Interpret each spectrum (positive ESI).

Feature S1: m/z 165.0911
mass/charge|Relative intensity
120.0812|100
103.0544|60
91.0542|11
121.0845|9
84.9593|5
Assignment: Small ions: 120.0812 C8H10N+, 103.0544 C8H7+, 91.0542 C7H7+. Possible markers: 120.0812 (phenylalanine immonium). Retention 29 s.

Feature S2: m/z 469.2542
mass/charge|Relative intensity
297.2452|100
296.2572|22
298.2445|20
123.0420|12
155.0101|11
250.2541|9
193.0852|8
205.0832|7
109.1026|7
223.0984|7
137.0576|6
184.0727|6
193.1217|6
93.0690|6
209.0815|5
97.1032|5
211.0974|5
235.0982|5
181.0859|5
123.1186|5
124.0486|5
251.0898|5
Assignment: Best ion formula, uncertain: C21H42O9P+. Retention 368 s.

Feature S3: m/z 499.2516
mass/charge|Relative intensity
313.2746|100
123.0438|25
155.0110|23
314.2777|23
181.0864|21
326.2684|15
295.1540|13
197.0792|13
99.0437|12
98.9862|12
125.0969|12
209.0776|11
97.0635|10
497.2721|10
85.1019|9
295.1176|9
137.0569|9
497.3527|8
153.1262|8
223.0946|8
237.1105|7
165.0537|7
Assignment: Small ions: 125.0969 C8H13O+, 85.1019 C6H13+. Retention 380 s.

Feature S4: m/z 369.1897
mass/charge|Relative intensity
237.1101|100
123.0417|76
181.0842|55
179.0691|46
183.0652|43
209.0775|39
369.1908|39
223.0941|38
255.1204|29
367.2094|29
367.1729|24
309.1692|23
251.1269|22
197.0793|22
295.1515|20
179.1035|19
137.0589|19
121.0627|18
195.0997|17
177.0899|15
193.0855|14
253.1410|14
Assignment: Best ion formula, uncertain: C19H29O7+. A better scan would help confirm this. Retention 654 s.

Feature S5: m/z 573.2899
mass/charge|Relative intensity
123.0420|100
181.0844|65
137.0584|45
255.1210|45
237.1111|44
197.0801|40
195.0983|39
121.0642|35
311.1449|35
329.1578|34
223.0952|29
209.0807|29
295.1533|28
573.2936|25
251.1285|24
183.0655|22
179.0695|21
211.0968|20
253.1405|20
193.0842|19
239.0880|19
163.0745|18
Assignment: Formula candidates: C26H46NaO12+ (score 0.09, explains 100%). Retention 725 s.

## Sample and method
Species: Ceratotherium simum simum
MS platform: maXis
Preparation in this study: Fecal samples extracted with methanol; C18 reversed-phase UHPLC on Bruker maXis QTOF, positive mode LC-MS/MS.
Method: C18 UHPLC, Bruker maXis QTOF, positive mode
Material: feces
Extract: methanol
Study: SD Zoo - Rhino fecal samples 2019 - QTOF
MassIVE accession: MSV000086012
